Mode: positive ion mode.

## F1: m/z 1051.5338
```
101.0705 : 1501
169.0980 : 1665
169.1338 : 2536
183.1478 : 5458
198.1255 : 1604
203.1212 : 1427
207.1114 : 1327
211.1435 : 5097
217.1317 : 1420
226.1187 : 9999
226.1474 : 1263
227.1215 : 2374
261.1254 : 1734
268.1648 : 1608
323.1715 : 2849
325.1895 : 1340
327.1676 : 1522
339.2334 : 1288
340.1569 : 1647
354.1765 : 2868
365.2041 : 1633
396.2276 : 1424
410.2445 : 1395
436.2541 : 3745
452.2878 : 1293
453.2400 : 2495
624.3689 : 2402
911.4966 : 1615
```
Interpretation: Small ions: 169.1338 C9H17N2O+, 101.0705 C4H9N2O+. Formula: undetermined. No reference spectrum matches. RT 325 s.

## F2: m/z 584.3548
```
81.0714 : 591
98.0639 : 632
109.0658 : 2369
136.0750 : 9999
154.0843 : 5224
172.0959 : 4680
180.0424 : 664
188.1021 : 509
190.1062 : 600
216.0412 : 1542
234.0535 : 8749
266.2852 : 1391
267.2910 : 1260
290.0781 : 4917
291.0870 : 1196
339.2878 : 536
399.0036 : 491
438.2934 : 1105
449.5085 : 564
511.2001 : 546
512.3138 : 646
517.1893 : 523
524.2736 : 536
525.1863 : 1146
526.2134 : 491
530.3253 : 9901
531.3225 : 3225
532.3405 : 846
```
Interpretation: Losses from the precursor: 3 H2O to 530.3253. Tentative formulas, best first: C32H51NNaO7+ (78% of fragment height). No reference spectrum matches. RT 402 s.

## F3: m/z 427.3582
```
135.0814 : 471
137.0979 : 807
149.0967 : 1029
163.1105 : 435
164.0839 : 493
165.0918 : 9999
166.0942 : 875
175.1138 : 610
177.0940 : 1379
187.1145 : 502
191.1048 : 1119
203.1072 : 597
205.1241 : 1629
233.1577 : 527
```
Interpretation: Small ions: 165.0918 C10H13O2+, 149.0967 C10H13O+. Formula: undetermined. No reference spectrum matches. RT 610 s.

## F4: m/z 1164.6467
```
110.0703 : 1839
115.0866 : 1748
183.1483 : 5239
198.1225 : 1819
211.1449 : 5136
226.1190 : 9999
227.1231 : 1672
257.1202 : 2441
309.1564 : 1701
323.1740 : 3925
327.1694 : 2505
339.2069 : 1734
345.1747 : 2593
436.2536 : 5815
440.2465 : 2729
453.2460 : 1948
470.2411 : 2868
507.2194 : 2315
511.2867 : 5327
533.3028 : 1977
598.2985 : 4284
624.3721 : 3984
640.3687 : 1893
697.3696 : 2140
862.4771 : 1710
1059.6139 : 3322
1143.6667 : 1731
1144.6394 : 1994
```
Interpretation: Losses from the precursor: HF to 1144.6394. Small ions: 115.0866 C5H11N2O+. Formula: undetermined. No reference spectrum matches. RT 306 s.

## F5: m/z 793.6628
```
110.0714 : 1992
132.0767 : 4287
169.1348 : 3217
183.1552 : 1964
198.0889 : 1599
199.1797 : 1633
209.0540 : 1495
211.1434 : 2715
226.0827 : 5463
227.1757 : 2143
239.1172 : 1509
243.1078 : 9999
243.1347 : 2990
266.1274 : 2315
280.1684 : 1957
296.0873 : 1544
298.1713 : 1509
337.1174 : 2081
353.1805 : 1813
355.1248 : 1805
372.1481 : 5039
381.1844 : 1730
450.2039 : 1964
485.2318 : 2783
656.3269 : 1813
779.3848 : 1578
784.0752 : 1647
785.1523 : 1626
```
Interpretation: Small ions: 110.0714 C5H8N3+. Commonly read as 110.0714 (histidine immonium), though other structures fit. Formula: undetermined. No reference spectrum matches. RT 240 s.

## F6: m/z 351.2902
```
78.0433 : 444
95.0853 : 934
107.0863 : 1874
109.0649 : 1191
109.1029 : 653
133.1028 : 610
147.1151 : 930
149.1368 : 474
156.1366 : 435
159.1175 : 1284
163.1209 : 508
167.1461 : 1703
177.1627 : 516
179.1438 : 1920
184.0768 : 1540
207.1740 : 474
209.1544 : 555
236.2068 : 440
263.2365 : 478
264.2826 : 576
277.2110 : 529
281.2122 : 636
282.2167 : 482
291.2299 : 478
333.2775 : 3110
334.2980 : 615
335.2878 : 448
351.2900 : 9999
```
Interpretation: Small ions: 109.0649 C7H9O+, 95.0853 C7H11+. Formula: undetermined. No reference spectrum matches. RT 522 s.

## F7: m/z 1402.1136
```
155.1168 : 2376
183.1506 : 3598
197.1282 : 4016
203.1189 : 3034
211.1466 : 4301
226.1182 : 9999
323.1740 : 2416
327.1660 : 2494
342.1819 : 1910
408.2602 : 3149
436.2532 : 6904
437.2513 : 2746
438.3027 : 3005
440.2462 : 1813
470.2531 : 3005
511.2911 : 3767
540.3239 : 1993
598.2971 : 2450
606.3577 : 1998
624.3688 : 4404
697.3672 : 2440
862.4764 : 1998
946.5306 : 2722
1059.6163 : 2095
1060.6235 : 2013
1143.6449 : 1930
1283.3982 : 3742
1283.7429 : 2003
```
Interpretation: Formula: undetermined. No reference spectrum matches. RT 312 s.

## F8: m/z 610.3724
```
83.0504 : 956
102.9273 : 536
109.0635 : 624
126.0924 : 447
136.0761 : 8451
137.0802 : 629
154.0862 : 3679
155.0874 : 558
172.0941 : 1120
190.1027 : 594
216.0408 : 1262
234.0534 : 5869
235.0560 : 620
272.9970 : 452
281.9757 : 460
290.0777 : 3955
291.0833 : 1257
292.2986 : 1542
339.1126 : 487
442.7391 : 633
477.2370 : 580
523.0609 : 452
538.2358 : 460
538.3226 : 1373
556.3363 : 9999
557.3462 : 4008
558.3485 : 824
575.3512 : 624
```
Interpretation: Small ions: 154.0862 C8H12NO2+, 136.0761 C8H10NO+. Commonly read as 136.0761 (tyrosine immonium), though other structures fit. Formula: undetermined. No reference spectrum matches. RT 411 s.

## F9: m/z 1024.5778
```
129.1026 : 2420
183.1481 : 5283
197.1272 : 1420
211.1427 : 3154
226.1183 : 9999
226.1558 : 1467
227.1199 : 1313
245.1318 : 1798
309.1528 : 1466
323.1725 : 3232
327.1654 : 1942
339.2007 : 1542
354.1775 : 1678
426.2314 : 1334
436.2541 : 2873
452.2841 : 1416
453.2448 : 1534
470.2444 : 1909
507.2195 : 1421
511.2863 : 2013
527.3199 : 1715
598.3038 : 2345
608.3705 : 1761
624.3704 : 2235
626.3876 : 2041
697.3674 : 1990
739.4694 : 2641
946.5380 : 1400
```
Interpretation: Small ions: 129.1026 C6H13N2O+. Formula: undetermined. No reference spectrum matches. RT 309 s.

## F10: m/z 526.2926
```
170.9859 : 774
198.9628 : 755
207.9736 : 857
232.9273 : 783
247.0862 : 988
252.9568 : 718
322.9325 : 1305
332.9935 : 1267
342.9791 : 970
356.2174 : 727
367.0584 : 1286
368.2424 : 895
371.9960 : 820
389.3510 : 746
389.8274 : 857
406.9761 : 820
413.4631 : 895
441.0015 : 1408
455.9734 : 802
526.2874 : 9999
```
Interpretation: Best ion formula, uncertain: C30H36N7O2+. RT 193 s.

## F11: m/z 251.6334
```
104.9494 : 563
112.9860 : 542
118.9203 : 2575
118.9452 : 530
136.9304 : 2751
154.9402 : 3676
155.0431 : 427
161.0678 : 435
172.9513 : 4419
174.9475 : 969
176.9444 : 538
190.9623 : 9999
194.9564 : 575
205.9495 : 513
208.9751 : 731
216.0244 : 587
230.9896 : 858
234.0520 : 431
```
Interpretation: Reads as inorganic or metal-containing ion. RT 410 s.

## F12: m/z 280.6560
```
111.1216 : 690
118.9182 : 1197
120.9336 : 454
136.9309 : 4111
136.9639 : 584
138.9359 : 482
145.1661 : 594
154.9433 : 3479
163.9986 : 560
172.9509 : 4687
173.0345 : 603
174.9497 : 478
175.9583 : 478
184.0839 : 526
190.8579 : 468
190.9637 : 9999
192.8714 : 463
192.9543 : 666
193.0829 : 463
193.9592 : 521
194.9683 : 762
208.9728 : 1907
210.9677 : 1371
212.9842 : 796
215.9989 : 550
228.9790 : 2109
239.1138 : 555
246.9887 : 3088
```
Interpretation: Reads as inorganic or metal-containing ion. RT 398 s.

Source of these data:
Sample origin: Homo sapiens
Mass spectrometer: maXis
Method: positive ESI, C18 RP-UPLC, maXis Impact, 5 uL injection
Extract: methanol-water (4:1)
Clinical group: healthy
Material: breast milk
MassIVE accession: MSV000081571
